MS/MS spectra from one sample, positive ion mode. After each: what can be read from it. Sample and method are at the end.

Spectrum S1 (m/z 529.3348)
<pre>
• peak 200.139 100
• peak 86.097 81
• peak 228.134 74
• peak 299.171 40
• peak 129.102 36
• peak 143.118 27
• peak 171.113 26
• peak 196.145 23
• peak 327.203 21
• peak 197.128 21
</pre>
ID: Ion formula probably C24H45N6O7+. The call may need more than this one scan. Estimated probability 0.71. It comes off at 281 s.
Peak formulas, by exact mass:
  86.097 = C5H12N+
  143.118 = C7H15N2O+
  171.113 = C8H15N2O2+
  196.145 = C10H18N3O+
  197.128 = C10H17N2O2+
  200.139 = C9H18N3O2+
  228.134 = C10H18N3O3+
  299.171 = C13H23N4O4+
  327.203 = C15H27N4O4+

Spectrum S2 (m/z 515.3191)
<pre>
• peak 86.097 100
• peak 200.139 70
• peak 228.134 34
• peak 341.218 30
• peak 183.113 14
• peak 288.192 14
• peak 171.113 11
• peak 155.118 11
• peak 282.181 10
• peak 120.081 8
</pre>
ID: Low-mass fragments fit 171.113 C8H15N2O2+, 155.118 C8H15N2O+, 86.097 C5H12N+. Often a marker: 86.097 (leucine or isoleucine immonium); isomers are possible. Ranked ion formulas (unconfirmed): C23H43N6O7+ (100% of fragment height). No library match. It comes off at 291 s.

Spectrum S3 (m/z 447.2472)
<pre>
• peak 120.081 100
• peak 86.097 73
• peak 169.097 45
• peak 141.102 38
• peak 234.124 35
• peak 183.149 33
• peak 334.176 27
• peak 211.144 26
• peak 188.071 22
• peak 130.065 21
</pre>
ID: Low-mass fragments fit 169.097 C8H13N2O2+, 141.102 C7H13N2O+, 130.065 C9H8N+, 86.097 C5H12N+. Often a marker: 130.065 (indole methylene), 86.097 (leucine or isoleucine immonium); isomers are possible. No confident formula. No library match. It comes off at 287 s.

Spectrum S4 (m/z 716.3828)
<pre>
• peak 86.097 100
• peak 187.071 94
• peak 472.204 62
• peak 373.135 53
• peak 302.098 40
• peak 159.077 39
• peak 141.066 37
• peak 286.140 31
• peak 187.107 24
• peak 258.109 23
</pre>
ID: Low-mass fragments fit 159.077 C6H11N2O3+, 141.066 C6H9N2O2+, 86.097 C5H12N+. Often a marker: 86.097 (leucine or isoleucine immonium); isomers are possible. No confident formula. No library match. It comes off at 282 s.

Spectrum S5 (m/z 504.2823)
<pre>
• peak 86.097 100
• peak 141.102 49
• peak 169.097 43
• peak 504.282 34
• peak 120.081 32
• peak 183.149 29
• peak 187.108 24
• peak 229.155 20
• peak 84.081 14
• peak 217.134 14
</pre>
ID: Ion formula probably C25H38N5O6+. This scan alone may not settle the call. Estimated probability 0.70. It comes off at 286 s.
Peak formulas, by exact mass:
  84.081 = C5H10N+
  86.097 = C5H12N+
  141.102 = C7H13N2O+
  169.097 = C8H13N2O2+
  183.149 = C10H19N2O+
  187.108 = C8H15N2O3+
  217.134 = C13H17N2O+
  229.155 = C11H21N2O3+
  504.282 = C25H38N5O6+ precursor
Chance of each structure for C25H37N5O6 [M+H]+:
  CC(C)CC(N)C(=O)NC(CCC(N)=O)C(=O)NC(Cc1ccccc1)C(=O)N1CCCC1C(=O)O (in silico) (0.11)
  something else (0.89)

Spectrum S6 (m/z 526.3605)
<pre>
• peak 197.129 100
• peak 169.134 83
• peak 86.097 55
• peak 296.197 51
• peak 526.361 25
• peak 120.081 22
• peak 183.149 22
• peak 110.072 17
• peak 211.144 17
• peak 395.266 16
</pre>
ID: Ion formula probably C26H48N5O6+. Estimated probability 0.58. It comes off at 291 s.
Peak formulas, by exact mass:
  86.097 = C5H12N+
  110.072 = C5H8N3+
  169.134 = C9H17N2O+
  183.149 = C10H19N2O+
  197.129 = C10H17N2O2+
  211.144 = C11H19N2O2+
  296.197 = C15H26N3O3+
  395.266 = C20H35N4O4+
  526.361 = C26H48N5O6+ precursor
Chance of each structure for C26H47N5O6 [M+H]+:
  COC(=O)C(NC(=O)C(NC(=O)C(NC(=O)C1CCCN1C(=O)C(N)C(C)C)C(C)C)C(C)C)C(C)C (in silico) (0.11)
  something else (0.89)

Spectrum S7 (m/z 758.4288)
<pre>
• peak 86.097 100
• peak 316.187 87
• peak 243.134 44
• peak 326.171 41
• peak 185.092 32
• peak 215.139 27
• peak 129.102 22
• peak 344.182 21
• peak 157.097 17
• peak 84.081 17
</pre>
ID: Ion C34H60N7O12+, likely [M+H]+ of C34H59N7O12; structure open. This scan alone may not settle the call. Estimated probability 0.77. It comes off at 284 s.
Peak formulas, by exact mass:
  84.081 = C5H10N+
  86.097 = C5H12N+
  157.097 = C7H13N2O2+
  185.092 = C8H13N2O3+
  215.139 = C10H19N2O3+
  243.134 = C11H19N2O4+
  316.187 = C14H26N3O5+
  326.171 = C15H24N3O5+
  344.182 = C15H26N3O6+

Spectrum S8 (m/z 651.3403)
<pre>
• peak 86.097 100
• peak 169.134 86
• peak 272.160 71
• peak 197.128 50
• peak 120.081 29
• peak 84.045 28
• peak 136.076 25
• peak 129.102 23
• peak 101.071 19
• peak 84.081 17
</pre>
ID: Low-mass fragments fit 169.134 C9H17N2O+, 136.076 C8H10NO+, 101.071 C4H9N2O+, 86.097 C5H12N+, 84.081 C5H10N+, 84.045 C4H6NO+. Often a marker: 136.076 (tyrosine immonium), 86.097 (leucine or isoleucine immonium), 84.081 (lysine or pipecolate immonium); isomers are possible. No confident formula. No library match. It comes off at 292 s.

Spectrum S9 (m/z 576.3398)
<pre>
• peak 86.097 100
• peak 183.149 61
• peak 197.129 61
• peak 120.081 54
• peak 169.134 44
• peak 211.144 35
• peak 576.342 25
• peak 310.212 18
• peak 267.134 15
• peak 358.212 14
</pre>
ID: Low-mass fragments fit 169.134 C9H17N2O+, 86.097 C5H12N+. Often a marker: 86.097 (leucine or isoleucine immonium); isomers are possible. Ranked ion formulas (unconfirmed): C29H46N5O7+ (97% of fragment height). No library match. It comes off at 280 s.

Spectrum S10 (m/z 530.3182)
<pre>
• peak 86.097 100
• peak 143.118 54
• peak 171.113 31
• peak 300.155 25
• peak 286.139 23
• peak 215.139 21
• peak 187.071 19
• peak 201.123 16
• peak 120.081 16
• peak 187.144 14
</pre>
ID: Ion C24H44N5O8+, likely [M+H]+ of C24H43N5O8; structure open. Estimated probability 0.82. It comes off at 287 s.
Peak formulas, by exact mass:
  86.097 = C5H12N+
  143.118 = C7H15N2O+
  171.113 = C8H15N2O2+
  187.071 = C7H11N2O4+
  187.144 = C9H19N2O2+
  201.123 = C9H17N2O3+
  215.139 = C10H19N2O3+
  286.139 = C12H20N3O5+
  300.155 = C13H22N3O5+

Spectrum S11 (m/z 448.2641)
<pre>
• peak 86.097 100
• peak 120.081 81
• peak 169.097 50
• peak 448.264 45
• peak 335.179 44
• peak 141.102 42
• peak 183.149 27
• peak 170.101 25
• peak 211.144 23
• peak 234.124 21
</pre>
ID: Ion C23H35N4O5+, likely [M+H]+ of C23H34N4O5; structure open. The selected precursor is its M+1 isotope peak. Estimated probability 0.71. It comes off at 286 s.

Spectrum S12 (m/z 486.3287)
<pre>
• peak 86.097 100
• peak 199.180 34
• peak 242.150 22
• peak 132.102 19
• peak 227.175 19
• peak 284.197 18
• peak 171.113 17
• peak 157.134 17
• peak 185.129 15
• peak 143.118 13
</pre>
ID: Ion C23H44N5O6+, likely [M+H]+ of C23H43N5O6; structure open. Estimated probability 0.82. It comes off at 285 s.
Peak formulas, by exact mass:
  86.097 = C5H12N+
  132.102 = C6H14NO2+
  143.118 = C7H15N2O+
  157.134 = C8H17N2O+
  171.113 = C8H15N2O2+
  185.129 = C9H17N2O2+
  199.180 = C11H23N2O+
  227.175 = C12H23N2O2+
  242.150 = C11H20N3O3+
  284.197 = C14H26N3O3+

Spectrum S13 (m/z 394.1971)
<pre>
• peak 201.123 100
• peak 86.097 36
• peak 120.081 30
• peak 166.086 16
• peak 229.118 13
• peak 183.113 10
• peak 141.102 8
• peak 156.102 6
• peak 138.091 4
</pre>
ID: [M+H]+ of C19H27N3O6; a weak lead is Asp-Ile-Phe, CCC(C)C(NC(=O)C(N)CC(=O)O)C(=O)NC(Cc1ccccc1)C(=O)O or something close to it. Class: Polypeptides. Estimated probability 0.52. It comes off at 284 s.
Peak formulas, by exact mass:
  86.097 = C5H12N+
  138.091 = C8H12NO+
  141.102 = C7H13N2O+
  156.102 = C8H14NO2+
  166.086 = C9H12NO2+
  183.113 = C9H15N2O2+
  201.123 = C9H17N2O3+
  229.118 = C10H17N2O4+
Chance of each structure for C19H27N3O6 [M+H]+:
  Asp-Ile-Phe, CCC(C)C(NC(=O)C(N)CC(=O)O)C(=O)NC(Cc1ccccc1)C(=O)O (0.52)
  Asp-Leu-Phe, CC(C)CC(NC(=O)C(N)CC(=O)O)C(=O)NC(Cc1ccccc1)C(=O)O (0.07)
  something else (0.41)

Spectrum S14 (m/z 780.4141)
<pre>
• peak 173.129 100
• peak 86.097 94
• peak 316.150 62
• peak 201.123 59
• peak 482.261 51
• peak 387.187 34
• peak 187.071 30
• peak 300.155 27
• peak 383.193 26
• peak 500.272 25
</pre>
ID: Low-mass fragments fit 173.129 C8H17N2O2+, 86.097 C5H12N+. Often a marker: 86.097 (leucine or isoleucine immonium); isomers are possible. No confident formula. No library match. It comes off at 283 s.

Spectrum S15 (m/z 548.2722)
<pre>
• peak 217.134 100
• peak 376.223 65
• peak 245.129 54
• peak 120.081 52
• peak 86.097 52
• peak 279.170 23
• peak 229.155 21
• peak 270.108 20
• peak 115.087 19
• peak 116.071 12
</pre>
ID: Ion formula probably C26H38N5O8+. Estimated probability 0.68. It comes off at 290 s.
Peak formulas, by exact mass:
  86.097 = C5H12N+
  115.087 = C5H11N2O+
  116.071 = C5H10NO2+
  217.134 = C13H17N2O+
  229.155 = C11H21N2O3+
  245.129 = C14H17N2O2+
  270.108 = C11H16N3O5+
  279.170 = C15H23N2O3+
  376.223 = C20H30N3O4+

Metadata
Source given for the study: Lingulodinium
Acquired on: Q Exactive
This injection: method: positive mode; material: seawater dissolved organic matter (PPL extracted); setting: coastal pier, red tide bloom
Project: Environmental Metabolomics from Red Tide, Spring 2020 at Scripps Pier (San Diego, Southern California), TOM + SSA
MassIVE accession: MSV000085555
